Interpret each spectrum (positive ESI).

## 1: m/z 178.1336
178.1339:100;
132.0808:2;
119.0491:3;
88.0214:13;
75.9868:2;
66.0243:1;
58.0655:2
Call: Small ions: 132.0808 C9H10N+, 58.0655 C3H8N+. No formula scored well. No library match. Elutes at 8.2 min.

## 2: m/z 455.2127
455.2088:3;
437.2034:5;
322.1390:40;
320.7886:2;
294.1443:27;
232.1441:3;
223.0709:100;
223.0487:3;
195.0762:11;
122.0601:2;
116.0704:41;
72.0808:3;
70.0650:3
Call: Best ion formula, uncertain: C20H31N4O8+. Another ion of the same compound would help confirm this. Elutes at 8.3 min.
Annotated peaks: 455.2088 = C20H31N4O8+ (precursor); 437.2034 = C20H29N4O7+ (loss of H2O); 322.1390 = C15H20N3O5+ (loss of C5H11NO3); 294.1443 = C14H20N3O4+ (loss of C6H11NO4); 223.0709 = C10H11N2O4+; 195.0762 = C9H11N2O3+; 116.0704 = C5H10NO2+

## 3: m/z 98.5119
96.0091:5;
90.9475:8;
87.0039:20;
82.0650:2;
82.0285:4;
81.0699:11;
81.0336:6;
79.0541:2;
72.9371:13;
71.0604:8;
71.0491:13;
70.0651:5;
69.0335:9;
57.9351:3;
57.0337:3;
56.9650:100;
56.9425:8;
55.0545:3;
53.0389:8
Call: No formula scored well. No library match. Elutes at 8.3 min.

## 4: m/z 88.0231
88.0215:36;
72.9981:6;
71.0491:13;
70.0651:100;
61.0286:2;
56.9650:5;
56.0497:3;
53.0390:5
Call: No formula scored well. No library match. Elutes at 8.3 min.

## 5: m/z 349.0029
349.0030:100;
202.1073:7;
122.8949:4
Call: The ion is C11H10N4NaO4S2+. Another ion of the same compound would help confirm this. Elutes at 8.3 min.

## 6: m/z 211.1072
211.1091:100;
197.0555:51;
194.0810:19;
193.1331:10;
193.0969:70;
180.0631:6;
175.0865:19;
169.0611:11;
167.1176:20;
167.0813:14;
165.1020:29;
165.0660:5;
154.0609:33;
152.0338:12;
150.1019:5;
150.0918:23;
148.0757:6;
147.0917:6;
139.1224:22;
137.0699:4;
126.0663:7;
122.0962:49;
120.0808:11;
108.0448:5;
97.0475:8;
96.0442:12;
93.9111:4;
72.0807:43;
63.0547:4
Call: Mass differences fit H2O to 193.0969, 2 H2O to 175.0865, CO2 to 167.1176, CH2O2 to 165.1020. Small ions: 169.0611 C7H9N2O3+, 167.1176 C9H15N2O+, 167.0813 C8H11N2O2+, 165.1020 C9H13N2O+, 154.0609 C6H8N3O2+, 150.1019 C8H12N3+, 147.0917 C9H11N2+, 139.1224 C8H15N2+, 122.0962 C8H12N+, 120.0808 C8H10N+, 108.0448 C6H6NO+, 96.0442 C5H6NO+, 72.0807 C4H10N+. No formula scored well. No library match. Elutes at 8.3 min.

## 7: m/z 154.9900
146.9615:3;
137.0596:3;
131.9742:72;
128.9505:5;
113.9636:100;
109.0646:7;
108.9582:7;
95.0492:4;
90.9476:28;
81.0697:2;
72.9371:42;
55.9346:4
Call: Likely inorganic or metal-containing ion. Elutes at 8.3 min.

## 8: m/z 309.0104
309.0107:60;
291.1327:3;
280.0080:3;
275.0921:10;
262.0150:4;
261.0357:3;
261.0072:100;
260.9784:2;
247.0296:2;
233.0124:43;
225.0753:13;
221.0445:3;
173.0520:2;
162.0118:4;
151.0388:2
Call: Best ion formula, uncertain: C11H9N4O3S2+. Another ion of the same compound would help confirm this. Elutes at 8.3 min.
Annotated peaks: 309.0107 = C11H9N4O3S2+ (precursor); 233.0124 = C9H5N4O2S+ (loss of C2H4OS)

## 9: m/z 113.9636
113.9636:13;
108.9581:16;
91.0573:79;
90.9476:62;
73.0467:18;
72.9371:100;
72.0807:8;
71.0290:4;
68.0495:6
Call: Likely iron adduct ion: FeC2H4NO+. Elutes at 8.4 min.

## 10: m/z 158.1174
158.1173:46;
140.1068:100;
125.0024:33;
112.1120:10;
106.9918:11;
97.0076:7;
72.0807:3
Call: Likely formula C8H15NO2 ([M+H]+, ion C8H16NO2+). Elutes at 8.4 min.
Candidates for C8H15NO2 [M+H]+, with the chance of each: 1-[(2S)-2-hydroxypropyl]piperidin-2-one, CC(O)CN1CCCCC1=O (0.21); none of these (0.79)
Annotated peaks: 158.1173 = C8H16NO2+ (precursor); 140.1068 = C8H14NO+ (loss of H2O); 112.1120 = C7H14N+ (loss of CH2O2)

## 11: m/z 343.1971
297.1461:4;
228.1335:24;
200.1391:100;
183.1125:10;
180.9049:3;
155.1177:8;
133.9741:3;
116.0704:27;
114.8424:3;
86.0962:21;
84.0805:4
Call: Tentatively Asn-Leu-Pro, CC(C)CC(NC(=O)C(N)CC(N)=O)C(=O)N1CCCC1C(=O)O or a related isomer (C15H26N4O5, [M+H]+). Class: Carboxylic acids and derivatives. Elutes at 8.4 min.
Candidates for C15H26N4O5 [M+H]+, with the chance of each: Asn-Ile-Pro, CCC(C)C(NC(=O)C(N)CC(N)=O)C(=O)N1CCCC1C(=O)O (0.27); Asn-Leu-Pro, CC(C)CC(NC(=O)C(N)CC(N)=O)C(=O)N1CCCC1C(=O)O (0.09); none of these (0.64)
Annotated peaks: 228.1335 = C10H18N3O3+ (loss of C5H9NO2); 200.1391 = C9H18N3O2+ (loss of C6H9NO3); 183.1125 = C9H15N2O2+ (loss of C6H12N2O3); 155.1177 = C8H15N2O+ (loss of C7H12N2O4); 116.0704 = C5H10NO2+; 86.0962 = C5H12N+

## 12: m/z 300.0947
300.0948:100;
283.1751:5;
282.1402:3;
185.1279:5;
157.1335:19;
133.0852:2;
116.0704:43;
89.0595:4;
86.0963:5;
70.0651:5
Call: Likely formula C13H15N3O4 ([M+Na]+, ion C13H15N3NaO4+). Another ion of the same compound would help confirm this. Elutes at 8.4 min.
Annotated peaks: 300.0948 = C13H15N3NaO4+ (precursor); 116.0704 = C5H10NO2+ (loss of C8H5N2NaO2); 89.0595 = C4H9O2+; 86.0963 = C5H12N+; 70.0651 = C4H8N+

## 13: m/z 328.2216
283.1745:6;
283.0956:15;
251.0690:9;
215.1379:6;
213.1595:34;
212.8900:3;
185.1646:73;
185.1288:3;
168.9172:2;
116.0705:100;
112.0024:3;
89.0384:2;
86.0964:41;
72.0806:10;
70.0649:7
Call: Tentatively Leu-Val-Pro, CC(C)CC(N)C(=O)NC(C(=O)N1CCCC1C(=O)O)C(C)C or a related isomer (C16H29N3O4, [M+H]+). Class: Carboxylic acids and derivatives. Elutes at 8.5 min.
Candidates for C16H29N3O4 [M+H]+, with the chance of each: Ile-Val-Pro, CCC(C)C(N)C(=O)NC(C(=O)N1CCCC1C(=O)O)C(C)C (0.10); Val-Ile-Pro, CCC(C)C(NC(=O)C(N)C(C)C)C(=O)N1CCCC1C(=O)O (0.08); Leu-Val-Pro, CC(C)CC(N)C(=O)NC(C(=O)N1CCCC1C(=O)O)C(C)C (0.06); Val-Leu-Pro, CC(C)CC(NC(=O)C(N)C(C)C)C(=O)N1CCCC1C(=O)O (0.04); none of these (0.72)
Annotated peaks: 215.1379 = C10H19N2O3+ (loss of C6H11NO); 213.1595 = C11H21N2O2+ (loss of C5H9NO2); 185.1646 = C10H21N2O+ (loss of C6H9NO3); 116.0705 = C5H10NO2+; 86.0964 = C5H12N+; 72.0806 = C4H10N+; 70.0649 = C4H8N+

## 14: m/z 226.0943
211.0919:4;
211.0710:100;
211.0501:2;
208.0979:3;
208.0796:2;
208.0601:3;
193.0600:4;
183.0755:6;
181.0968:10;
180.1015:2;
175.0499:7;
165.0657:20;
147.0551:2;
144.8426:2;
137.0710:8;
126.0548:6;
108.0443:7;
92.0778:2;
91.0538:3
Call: Small ions: 137.0710 C7H9N2O+, 108.0443 C6H6NO+. No formula scored well. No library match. Elutes at 8.5 min.

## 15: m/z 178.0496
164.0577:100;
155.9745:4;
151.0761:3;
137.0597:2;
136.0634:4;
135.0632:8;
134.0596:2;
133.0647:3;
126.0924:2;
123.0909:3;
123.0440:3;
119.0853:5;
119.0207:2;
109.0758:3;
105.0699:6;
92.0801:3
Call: The ion is C9H8NO3+. A better scan would help confirm this. Some main peaks are unassigned, so the spectrum may be mixed. Elutes at 8.5 min.

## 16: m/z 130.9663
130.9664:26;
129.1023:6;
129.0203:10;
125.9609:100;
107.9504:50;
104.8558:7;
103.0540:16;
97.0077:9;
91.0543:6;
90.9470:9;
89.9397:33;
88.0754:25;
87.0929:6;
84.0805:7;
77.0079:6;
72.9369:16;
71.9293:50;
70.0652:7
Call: Likely inorganic or metal-containing ion. Elutes at 8.5 min.

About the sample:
Species: Homo sapiens
Run details: material: stool; treatment: omnivore diet; method: LC-MS/MS positive, data-dependent MS2 setting IE0; extract: lyophilized
Project: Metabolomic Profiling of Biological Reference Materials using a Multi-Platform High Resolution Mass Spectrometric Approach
Keywords: Metabolomics, Biofluid
